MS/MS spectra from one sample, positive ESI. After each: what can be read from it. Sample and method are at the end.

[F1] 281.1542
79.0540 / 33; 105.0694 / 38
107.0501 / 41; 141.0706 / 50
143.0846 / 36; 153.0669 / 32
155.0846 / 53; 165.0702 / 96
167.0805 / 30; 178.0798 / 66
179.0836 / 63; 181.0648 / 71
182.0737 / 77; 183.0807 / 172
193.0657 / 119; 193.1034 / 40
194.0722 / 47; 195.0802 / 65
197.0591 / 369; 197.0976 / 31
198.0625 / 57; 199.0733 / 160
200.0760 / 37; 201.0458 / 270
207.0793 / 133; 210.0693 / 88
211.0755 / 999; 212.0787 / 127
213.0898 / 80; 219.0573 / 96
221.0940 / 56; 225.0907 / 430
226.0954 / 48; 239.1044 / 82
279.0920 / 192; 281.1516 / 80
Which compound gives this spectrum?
Mass differences fit C4H8 to 225.0907. Assigned ions: 225.0907 C15H13O2+, 211.0755 C14H11O2+, 197.0591 C13H9O2+, 183.0807 C13H11O+. Ion C19H21O2+, likely [M+H]+ of C19H20O2; structure open. Estimated probability 0.75. Eluted at 5.6 min.

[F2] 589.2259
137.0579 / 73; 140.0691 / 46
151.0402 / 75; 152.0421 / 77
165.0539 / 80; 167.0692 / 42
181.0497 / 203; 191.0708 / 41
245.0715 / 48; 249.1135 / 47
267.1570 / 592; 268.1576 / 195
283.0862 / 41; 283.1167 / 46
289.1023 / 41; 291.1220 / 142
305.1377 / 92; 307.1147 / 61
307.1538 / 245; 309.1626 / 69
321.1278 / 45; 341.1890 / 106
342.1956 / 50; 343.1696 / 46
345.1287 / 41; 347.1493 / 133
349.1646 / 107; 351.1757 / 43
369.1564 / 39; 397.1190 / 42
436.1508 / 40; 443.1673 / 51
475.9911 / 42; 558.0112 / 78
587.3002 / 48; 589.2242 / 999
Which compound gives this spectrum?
Main product ions: 307.1538 C17H23O5+, 267.1570 C13H24NaO4+. Ion formula probably C28H38NaO12+. Estimated probability 0.68. Eluted at 3.9 min.

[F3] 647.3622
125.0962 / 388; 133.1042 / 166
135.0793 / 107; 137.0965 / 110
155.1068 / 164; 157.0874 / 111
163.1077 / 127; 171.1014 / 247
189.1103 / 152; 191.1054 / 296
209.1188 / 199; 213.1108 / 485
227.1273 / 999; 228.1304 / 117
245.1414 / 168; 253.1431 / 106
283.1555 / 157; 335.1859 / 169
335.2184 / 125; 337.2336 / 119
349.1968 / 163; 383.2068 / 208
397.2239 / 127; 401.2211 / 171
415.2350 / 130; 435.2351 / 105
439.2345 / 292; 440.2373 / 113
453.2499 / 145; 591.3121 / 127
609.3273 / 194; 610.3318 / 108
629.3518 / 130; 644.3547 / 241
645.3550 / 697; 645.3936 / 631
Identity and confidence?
Mass differences fit H2O to 629.3518. By mass alone: 171.1014 C9H15O3+, 163.1077 C6H15N2O3+, 155.1068 C9H15O2+, 125.0962 C8H13O+. No formula scored well. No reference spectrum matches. Eluted at 6.2 min.

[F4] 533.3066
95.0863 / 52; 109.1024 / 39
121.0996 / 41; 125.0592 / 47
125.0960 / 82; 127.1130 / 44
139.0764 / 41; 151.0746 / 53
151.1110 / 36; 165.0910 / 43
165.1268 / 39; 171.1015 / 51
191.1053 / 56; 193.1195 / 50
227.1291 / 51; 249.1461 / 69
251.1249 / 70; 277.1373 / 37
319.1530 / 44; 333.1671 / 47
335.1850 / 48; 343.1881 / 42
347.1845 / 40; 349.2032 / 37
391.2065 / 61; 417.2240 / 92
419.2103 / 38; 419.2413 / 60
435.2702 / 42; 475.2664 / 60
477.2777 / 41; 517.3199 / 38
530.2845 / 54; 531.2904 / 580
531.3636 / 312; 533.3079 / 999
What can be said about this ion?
By mass alone: 171.1015 C9H15O3+, 165.1268 C11H17O+, 165.0910 C10H13O2+, 125.0960 C8H13O+, 125.0592 C7H9O2+. No formula scored well. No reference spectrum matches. Eluted at 6.2 min.

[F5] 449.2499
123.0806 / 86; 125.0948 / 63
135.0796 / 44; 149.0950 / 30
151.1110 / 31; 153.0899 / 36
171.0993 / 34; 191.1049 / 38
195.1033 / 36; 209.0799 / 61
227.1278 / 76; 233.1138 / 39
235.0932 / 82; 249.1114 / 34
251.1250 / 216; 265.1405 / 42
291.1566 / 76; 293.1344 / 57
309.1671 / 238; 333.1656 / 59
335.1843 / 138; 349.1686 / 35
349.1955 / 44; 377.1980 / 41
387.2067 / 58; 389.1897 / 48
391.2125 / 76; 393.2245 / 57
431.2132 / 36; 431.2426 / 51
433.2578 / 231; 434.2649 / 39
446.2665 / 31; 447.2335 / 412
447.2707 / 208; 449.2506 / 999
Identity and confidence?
By mass alone: 123.0806 C8H11O+. No formula scored well. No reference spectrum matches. Eluted at 5.2 min.

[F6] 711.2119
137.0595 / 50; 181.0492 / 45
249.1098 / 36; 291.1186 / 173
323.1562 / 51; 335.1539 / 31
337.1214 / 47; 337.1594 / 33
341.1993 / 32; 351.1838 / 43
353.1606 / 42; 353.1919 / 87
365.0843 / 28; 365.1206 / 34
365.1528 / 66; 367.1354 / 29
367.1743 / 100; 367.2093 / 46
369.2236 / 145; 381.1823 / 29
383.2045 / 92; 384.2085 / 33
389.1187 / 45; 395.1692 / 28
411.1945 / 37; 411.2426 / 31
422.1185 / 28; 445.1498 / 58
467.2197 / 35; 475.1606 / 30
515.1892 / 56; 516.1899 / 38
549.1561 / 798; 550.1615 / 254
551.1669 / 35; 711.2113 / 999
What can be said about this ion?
Ion C30H40NaO18+, likely [M+Na]+ of C30H40O18; structure open. This scan alone may not settle the call. Estimated probability 0.86. Eluted at 3.8 min.
Ranked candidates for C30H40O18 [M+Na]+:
- COc1cc(C(=O)OCC2OC(Oc3c(OC)cc(CO)cc3OC)C(O)C(O)C2O)cc(OC)c1OC1OC(CO)C(O)C(O)C1O (in silico) 0.12
- COc1cc(OC2OC(COC(=O)c3cc(OC)c(OC4OC(CO)C(O)C(O)C4O)c(OC)c3)C(O)C(O)C2O)cc(OC)c1OC (in silico) 0.05
- something else 0.83

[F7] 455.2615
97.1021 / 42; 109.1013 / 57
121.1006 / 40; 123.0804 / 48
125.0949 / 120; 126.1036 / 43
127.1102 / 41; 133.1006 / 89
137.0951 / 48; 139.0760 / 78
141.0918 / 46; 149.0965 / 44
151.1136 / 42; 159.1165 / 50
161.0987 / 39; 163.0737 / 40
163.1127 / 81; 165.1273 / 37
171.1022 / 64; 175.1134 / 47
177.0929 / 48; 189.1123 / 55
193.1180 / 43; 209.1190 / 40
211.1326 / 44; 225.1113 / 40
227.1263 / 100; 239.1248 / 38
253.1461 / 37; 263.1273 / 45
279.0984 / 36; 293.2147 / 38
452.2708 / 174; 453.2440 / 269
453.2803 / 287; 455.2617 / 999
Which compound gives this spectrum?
By mass alone: 165.1273 C11H17O+, 159.1165 C12H15+, 133.1006 C10H13+, 123.0804 C8H11O+, 121.1006 C9H13+, 109.1013 C8H13+. No formula scored well. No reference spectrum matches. Eluted at 6.3 min.

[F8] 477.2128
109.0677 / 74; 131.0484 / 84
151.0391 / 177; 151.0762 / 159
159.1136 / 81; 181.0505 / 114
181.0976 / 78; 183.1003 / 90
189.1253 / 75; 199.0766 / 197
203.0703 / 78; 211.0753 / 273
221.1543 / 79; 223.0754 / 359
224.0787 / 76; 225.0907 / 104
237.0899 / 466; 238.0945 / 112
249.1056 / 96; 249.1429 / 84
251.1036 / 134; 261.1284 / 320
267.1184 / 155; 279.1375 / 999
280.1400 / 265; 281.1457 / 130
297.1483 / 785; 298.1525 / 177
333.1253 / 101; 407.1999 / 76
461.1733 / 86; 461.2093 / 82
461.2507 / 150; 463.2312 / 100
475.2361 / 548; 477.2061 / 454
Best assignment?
Mass differences fit C6H12O6 to 297.1483. Ion formula probably C25H33O9+. This scan alone may not settle the call. Estimated probability 0.63. Eluted at 4.4 min.

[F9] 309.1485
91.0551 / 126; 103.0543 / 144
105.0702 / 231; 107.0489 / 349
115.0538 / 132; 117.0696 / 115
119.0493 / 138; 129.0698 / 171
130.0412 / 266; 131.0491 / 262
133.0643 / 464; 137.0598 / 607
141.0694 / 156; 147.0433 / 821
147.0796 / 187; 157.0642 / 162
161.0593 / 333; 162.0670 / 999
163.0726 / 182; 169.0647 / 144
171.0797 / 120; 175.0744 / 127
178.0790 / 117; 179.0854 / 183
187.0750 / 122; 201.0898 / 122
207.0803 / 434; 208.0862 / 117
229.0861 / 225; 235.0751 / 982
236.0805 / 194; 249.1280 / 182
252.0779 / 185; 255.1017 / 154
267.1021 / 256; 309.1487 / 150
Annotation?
Mass differences fit C3H6 to 267.1021, C2H4O2 to 249.1280. Peaks explained: 235.0751 C16H11O2+, 147.0433 C9H7O2+. Ion formula probably C20H21O3+. Estimated probability 0.81. Eluted at 5.0 min.

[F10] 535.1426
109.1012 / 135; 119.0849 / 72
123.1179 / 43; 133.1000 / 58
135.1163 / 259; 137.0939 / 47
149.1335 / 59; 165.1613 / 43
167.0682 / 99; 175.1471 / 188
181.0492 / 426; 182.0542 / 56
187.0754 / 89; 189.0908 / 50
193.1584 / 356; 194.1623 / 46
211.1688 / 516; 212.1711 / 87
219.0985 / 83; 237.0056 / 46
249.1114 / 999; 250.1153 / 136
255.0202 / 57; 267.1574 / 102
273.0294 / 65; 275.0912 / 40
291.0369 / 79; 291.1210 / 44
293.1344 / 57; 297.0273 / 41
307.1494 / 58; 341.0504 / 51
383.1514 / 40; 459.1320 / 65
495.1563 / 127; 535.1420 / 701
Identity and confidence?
By mass alone: 135.1163 C10H15+, 119.0849 C9H11+, 109.1012 C8H13+. No formula scored well. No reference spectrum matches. Eluted at 3.9 min.

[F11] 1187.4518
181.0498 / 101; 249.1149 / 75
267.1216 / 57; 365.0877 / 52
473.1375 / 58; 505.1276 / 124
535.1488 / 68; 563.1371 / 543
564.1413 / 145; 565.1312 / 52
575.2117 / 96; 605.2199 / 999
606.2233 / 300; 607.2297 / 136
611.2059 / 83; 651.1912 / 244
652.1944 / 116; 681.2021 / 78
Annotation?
Composition C56H76NaO26+; not identified further. This scan alone may not settle the call. Some main peaks are unassigned, so the spectrum may be mixed. Eluted at 3.7 min.

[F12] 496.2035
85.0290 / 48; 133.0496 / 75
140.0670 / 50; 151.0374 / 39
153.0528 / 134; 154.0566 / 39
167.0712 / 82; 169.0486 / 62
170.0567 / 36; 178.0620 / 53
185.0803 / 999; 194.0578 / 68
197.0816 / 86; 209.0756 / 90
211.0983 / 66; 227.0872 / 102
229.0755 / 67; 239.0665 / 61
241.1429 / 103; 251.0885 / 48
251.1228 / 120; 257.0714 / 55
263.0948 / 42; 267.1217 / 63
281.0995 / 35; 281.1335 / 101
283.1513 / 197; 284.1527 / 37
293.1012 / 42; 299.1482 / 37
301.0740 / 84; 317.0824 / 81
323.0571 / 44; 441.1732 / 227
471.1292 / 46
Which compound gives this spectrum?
Ion C20H34NO13+, likely [M+NH4]+ of C20H30O13; structure open. Estimated probability 0.78. Eluted at 3.2 min.

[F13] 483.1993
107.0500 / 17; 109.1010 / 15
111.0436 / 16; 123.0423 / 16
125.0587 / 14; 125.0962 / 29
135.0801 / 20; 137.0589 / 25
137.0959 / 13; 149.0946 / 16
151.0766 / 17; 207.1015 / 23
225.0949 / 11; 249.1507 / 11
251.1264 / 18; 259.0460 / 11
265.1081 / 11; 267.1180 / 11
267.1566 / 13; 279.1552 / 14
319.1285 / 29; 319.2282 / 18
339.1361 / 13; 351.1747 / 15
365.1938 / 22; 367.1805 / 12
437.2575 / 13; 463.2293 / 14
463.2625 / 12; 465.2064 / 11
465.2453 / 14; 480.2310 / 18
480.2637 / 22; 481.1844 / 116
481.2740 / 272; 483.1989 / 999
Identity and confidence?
By mass alone: 135.0801 C9H11O+, 125.0962 C8H13O+, 111.0436 C6H7O2+, 109.1010 C8H13+. No formula scored well. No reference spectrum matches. Eluted at 4.9 min.

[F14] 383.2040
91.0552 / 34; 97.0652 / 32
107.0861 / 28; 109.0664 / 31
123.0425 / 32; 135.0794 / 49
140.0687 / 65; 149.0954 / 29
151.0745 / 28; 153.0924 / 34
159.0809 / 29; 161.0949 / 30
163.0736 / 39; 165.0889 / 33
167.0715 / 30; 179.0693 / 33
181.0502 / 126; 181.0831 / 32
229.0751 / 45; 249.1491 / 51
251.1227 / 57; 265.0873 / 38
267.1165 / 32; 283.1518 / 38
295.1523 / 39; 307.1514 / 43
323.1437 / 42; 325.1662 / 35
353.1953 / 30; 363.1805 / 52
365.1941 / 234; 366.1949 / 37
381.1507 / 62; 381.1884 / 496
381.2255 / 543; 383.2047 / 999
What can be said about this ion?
Mass differences fit H2O to 365.1941. By mass alone: 149.0954 C10H13O+. No formula scored well. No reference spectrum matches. Eluted at 4.0 min.

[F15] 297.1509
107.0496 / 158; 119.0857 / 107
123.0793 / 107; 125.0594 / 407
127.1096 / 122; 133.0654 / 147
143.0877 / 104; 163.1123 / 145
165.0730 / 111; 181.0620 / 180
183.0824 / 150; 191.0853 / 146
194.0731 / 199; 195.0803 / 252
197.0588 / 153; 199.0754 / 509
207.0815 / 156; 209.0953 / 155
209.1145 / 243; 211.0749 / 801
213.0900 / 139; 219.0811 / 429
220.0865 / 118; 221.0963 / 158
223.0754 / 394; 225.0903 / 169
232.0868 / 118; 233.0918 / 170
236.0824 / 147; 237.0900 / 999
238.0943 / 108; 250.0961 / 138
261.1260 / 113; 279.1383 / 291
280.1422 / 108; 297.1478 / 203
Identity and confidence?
Reads as metal adduct ion. Estimated probability 0.57. Eluted at 4.9 min.

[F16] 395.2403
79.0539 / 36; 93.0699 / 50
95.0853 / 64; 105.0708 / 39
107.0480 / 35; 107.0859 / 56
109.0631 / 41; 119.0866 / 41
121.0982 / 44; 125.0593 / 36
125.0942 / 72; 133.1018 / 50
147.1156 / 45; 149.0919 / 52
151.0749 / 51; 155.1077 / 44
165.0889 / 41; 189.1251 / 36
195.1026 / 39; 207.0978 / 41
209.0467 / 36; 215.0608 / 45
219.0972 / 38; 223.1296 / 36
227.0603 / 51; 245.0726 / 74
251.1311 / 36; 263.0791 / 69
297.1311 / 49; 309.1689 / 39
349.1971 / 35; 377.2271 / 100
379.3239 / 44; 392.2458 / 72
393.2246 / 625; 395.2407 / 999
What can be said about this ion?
By mass alone: 149.0919 C5H13N2O3+, 125.0593 C7H9O2+, 107.0859 C8H11+, 95.0853 C7H11+, 93.0699 C7H9+, 79.0539 C6H7+. Formula candidates: C18H31N6O4+ (42% of fragment height). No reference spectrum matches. Eluted at 6.8 min.

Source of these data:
Source: Homo sapiens
Mass spectrometer: maXis
Preparation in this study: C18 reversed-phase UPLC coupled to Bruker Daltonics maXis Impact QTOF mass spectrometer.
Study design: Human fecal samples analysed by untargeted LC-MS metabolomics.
Material: feces
Method: C18 reversed-phase UPLC, Bruker maXis Impact QTOF
Dataset: ONR - Human- QTOF
MassIVE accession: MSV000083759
